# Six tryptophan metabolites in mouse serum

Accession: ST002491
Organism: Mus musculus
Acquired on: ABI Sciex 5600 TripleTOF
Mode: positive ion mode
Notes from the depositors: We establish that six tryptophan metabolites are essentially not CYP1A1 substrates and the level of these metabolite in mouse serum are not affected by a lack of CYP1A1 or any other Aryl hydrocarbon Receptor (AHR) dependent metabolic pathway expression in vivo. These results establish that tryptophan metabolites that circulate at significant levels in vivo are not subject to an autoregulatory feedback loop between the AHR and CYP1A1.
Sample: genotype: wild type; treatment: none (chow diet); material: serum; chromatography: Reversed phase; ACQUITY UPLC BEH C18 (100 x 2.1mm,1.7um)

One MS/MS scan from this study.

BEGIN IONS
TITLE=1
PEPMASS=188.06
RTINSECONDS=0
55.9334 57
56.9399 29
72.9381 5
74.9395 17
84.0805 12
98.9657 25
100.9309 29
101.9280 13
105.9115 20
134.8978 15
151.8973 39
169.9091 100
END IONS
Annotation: Reads as inorganic or metal-containing ion. A better scan would help confirm this. Estimated probability 0.78.
